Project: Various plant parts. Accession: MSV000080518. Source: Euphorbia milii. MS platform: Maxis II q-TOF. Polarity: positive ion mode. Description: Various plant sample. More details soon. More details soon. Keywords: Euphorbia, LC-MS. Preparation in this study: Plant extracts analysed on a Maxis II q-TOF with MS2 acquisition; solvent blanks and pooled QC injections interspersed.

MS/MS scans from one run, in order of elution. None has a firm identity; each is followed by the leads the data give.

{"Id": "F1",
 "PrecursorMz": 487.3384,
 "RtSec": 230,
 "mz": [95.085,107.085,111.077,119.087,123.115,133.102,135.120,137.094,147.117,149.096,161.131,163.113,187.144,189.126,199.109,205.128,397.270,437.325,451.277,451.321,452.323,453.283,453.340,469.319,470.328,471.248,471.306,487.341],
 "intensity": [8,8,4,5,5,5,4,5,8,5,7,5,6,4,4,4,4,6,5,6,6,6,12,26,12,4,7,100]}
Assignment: Composition C30H47O5+; not identified further. A better scan would help confirm this.

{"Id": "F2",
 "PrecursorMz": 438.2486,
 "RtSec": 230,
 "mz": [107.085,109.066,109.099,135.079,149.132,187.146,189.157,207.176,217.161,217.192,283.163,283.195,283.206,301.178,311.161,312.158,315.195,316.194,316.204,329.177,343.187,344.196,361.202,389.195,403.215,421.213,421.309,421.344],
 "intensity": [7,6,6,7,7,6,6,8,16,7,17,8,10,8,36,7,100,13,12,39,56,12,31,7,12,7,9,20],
 "ion": ["C8H11+","C7H9O+","","C9H11O+","","C14H19+","","C14H23O+","C15H21O+","C16H25+","","","C20H27O+ (loss of C3H9NO6)","C19H25O3+ (loss of C4H11NO4)","C20H23O3+ (loss of C3H13NO4)","","C20H27O3+ (loss of C3H9NO4)","","","C20H25O4+ (loss of C3H11NO3)","C21H27O4+ (loss of C2H9NO3)","","C21H29O5+ (loss of C2H7NO2)","C22H29O6+ (loss of CH7NO)","C23H31O6+ (loss of H2O + NH3)","","",""]}
Assignment: Likely formula C23H32O7 ([M+NH4]+, ion C23H36NO7+).

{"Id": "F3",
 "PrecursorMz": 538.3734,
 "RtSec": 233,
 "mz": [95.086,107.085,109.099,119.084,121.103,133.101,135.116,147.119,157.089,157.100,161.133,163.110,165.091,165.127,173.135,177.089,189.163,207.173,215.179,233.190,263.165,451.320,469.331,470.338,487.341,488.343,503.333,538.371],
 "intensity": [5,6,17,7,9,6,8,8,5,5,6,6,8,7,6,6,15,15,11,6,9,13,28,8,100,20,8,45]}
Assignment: Likely formula C30H48O7 ([M+NH4]+, ion C30H52NO7+).

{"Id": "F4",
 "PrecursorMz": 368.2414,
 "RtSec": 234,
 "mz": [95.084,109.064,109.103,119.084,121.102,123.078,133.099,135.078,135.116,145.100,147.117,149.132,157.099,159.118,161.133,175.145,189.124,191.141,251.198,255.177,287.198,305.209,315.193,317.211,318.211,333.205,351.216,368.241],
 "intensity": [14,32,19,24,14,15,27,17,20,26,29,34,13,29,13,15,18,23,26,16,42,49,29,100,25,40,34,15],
 "ion": ["C7H11+","C7H9O+","C8H13+","C9H11+","","","","","C10H15+","C11H13+","C11H15+","","C12H13+","C12H15+","","","","C13H19O+ (loss of C7H15NO4)","C16H27O2+ (loss of C4H7NO3)","C18H23O+ (loss of C2H11NO4)","C19H27O2+ (loss of CH7NO3)","C19H29O3+ (loss of CH5NO2)","C20H27O3+ (loss of 2 H2O + NH3)","","","C20H29O4+ (loss of H2O + NH3)","C20H31O5+ (loss of NH3)","C20H34NO5+ (precursor)"]}
Assignment: Tentative composition C20H34NO5+.

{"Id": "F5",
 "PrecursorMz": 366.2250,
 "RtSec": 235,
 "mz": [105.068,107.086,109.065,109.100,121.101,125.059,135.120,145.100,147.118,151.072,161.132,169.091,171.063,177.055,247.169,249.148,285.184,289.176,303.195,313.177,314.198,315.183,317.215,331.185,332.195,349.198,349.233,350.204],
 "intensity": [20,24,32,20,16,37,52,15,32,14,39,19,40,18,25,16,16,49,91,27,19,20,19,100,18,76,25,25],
 "ion": ["C8H9+","C8H11+","C7H9O+","C8H13+","","C7H9O2+","","C11H13+","C11H15+","","","","C8H11O4+ (loss of C12H21NO)","C10H9O3+ (loss of C10H23NO2)","C16H23O2+ (loss of C4H9NO3)","C15H21O3+ (loss of C5H11NO2)","C19H25O2+ (loss of CH7NO3)","C18H25O3+ (loss of C2H7NO2)","C19H27O3+ (loss of CH5NO2)","C20H25O3+ (loss of 2 H2O + NH3)","C16H28NO5+ (loss of C4H4)","","","","","C20H29O5+ (loss of NH3)","",""]}
Assignment: Tentative composition C20H32NO5+. A better scan would help confirm this.

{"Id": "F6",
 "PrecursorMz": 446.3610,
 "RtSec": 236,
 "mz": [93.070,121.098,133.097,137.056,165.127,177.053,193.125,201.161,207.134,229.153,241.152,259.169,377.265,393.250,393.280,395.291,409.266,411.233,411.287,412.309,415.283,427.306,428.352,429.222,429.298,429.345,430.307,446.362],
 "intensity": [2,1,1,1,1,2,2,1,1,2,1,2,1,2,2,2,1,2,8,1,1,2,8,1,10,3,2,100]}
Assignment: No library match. No confident formula. Neutral losses: H2O to 428.352.

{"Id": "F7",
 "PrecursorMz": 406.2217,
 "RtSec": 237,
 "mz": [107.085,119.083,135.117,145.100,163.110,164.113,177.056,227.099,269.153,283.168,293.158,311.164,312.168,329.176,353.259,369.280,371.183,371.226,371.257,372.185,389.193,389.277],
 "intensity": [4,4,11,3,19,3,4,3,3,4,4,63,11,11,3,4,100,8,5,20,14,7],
 "ion": ["","","C10H15+","","C11H15O+","","","","","C19H23O2+ (loss of C3H9NO4)","","C20H23O3+ (loss of C2H9NO3)","","C20H25O4+ (loss of C2H7NO2)","","","C22H27O5+ (loss of H2O + NH3)","","","","C22H29O6+ (loss of NH3)",""]}
Assignment: Likely formula C22H28O6 ([M+NH4]+, ion C22H32NO6+).

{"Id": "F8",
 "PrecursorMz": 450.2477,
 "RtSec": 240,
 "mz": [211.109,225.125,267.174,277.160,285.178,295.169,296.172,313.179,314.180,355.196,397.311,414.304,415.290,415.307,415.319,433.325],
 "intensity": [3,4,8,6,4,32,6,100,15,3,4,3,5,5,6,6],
 "ion": ["","","C19H23O+ (loss of C5H13NO6)","","","","","C20H25O3+ (loss of C4H11NO4)","","","","","","","",""]}
Assignment: Likely formula C24H32O7 ([M+NH4]+, ion C24H36NO7+). A better scan would help confirm this.

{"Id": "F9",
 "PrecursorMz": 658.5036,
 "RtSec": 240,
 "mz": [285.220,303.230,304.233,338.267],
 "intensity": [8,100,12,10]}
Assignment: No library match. Tentative formulas, best first: C37H72NO6S+ (score 0.13, explains 100%).

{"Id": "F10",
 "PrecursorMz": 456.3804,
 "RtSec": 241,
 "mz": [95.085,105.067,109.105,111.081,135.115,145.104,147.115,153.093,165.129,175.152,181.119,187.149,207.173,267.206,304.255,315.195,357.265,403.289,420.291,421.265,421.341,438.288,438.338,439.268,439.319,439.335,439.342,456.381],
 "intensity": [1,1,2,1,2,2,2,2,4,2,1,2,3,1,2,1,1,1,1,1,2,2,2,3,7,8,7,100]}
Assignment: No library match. No confident formula. Neutral losses: H2O + NH3 to 421.341.

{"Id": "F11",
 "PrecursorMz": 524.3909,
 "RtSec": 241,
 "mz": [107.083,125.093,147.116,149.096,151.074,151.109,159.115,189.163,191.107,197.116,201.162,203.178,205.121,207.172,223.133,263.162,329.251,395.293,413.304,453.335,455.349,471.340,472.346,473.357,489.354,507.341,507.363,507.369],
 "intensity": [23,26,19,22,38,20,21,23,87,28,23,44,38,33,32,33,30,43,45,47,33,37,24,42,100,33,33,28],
 "ion": ["C8H11+","","C11H15+","C10H13O+","C9H11O2+","","C12H15+","C14H21+","C12H15O2+","C11H17O3+","C15H21+","C15H23+","C13H17O2+","C14H23O+","C13H19O3+","C16H23O3+","","C27H39O2+ (loss of C3H15NO4)","C27H41O3+ (loss of C3H13NO3)","C30H45O3+ (loss of H9NO3)","","","C29H46NO4+ (loss of CH8O2)","","C30H49O5+ (loss of H2O + NH3)","","C30H51O6+ (loss of NH3)","C30H51O6+ (loss of NH3)"]}
Assignment: Tentative composition C30H54NO6+. A better scan would help confirm this.

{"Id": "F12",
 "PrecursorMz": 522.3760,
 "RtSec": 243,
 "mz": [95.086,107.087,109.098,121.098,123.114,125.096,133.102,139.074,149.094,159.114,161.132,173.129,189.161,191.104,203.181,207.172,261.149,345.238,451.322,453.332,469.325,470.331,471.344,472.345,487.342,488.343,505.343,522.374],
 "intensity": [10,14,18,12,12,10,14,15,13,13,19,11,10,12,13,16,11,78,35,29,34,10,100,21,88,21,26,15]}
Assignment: Composition C30H52NO6+; not identified further.

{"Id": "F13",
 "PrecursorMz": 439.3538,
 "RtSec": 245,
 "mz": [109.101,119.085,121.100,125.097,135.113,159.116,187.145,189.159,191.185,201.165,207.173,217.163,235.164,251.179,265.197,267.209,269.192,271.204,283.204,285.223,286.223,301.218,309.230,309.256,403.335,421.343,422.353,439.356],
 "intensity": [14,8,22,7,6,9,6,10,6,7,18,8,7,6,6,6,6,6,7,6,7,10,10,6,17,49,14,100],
 "ion": ["C8H13+","C9H11+","","C8H13O+","","C12H15+","","","","C15H21+","C14H23O+","","","C19H23+ (loss of C11H24O2)","C20H25+ (loss of C10H22O2)","C20H27+ (loss of C10H20O2)","C19H25O+ (loss of C11H22O)","C19H27O+ (loss of C11H20O)","C20H27O+ (loss of C10H20O)","C20H29O+ (loss of C10H18O)","","C20H29O2+ (loss of C10H18)","","C23H33+ (loss of C7H14O2)","C30H43+ (loss of 2 H2O)","C30H45O+ (loss of H2O)","","C30H47O2+ (precursor)"]}
Assignment: Tentative composition C30H47O2+.

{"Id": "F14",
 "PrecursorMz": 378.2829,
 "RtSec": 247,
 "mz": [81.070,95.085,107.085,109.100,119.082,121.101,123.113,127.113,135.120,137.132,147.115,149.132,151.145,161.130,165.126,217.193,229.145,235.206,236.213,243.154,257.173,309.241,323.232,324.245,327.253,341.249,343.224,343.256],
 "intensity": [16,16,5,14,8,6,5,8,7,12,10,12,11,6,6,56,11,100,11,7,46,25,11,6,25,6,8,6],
 "ion": ["C6H9+","C7H11+","C8H11+","C8H13+","","","","C8H15O+","","C10H17+","C11H15+","","","","C11H17O+","C16H25+ (loss of C3H15NO6)","","C16H27O+ (loss of C3H13NO5)","","","","","","","","","",""]}
Assignment: Likely formula C19H36O6 ([M+NH4]+, ion C19H40NO6+).

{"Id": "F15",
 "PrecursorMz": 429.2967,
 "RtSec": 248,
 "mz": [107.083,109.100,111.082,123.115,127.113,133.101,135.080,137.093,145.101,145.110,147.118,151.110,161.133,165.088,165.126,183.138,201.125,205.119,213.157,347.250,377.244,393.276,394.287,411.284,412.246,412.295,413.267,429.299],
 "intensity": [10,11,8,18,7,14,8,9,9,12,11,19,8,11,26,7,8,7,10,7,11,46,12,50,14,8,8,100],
 "ion": ["","C8H13+","C7H11O+","C9H15+","C8H15O+","","C9H11O+","","C11H13+","","C11H15+","C10H15O+","","","C11H17O+","C11H19O2+","C14H17O+","","","","C26H33O2+ (loss of CH8O2)","C27H37O2+ (loss of 2 H2O)","","C27H39O3+ (loss of H2O)","","","C26H37O4+ (loss of CH4)","C27H41O4+ (precursor)"]}
Assignment: Tentative composition C27H41O4+. A better scan would help confirm this.

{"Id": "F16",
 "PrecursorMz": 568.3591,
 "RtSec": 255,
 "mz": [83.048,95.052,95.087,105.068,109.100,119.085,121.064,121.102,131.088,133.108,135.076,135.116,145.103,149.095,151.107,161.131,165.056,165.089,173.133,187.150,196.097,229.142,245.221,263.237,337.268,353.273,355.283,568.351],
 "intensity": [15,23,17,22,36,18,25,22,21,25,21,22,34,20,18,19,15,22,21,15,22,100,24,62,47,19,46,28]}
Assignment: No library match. No confident formula. Low-mass fragments fit 95.087 C7H11+.

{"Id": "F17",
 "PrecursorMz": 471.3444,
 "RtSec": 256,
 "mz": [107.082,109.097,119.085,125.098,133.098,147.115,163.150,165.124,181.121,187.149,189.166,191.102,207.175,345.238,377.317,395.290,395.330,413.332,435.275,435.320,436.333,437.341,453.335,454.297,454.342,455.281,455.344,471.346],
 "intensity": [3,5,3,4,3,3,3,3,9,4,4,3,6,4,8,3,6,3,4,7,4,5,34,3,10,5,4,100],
 "ion": ["","","C9H11+","C8H13O+","","C11H15+","C12H19+","","C11H17O2+","C14H19+","","","C14H23O+","C22H33O3+ (loss of C8H14O)","C28H41+ (loss of C2H6O4)","C27H39O2+ (loss of C3H8O2)","C28H43O+ (loss of C2H4O3)","","","C30H43O2+ (loss of 2 H2O)","","","C30H45O3+ (loss of H2O)","","","","","C30H47O4+ (precursor)"]}
Assignment: Likely formula C30H46O4 ([M+H]+, ion C30H47O4+). A better scan would help confirm this.

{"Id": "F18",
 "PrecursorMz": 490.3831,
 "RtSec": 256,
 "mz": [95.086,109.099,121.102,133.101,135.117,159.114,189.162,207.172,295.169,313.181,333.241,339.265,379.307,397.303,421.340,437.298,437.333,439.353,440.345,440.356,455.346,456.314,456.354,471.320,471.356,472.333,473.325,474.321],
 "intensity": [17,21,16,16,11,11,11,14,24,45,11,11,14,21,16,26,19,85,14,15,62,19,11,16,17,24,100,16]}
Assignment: Composition C30H52NO4+; not identified further. A better scan would help confirm this.

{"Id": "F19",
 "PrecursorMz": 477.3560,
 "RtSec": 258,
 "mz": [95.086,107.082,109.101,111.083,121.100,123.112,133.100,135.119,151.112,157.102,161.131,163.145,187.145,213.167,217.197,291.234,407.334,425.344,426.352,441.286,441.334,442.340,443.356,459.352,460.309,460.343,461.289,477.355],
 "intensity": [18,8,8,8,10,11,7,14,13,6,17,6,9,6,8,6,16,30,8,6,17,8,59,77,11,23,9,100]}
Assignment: Tentative composition C29H49O5+. A better scan would help confirm this.
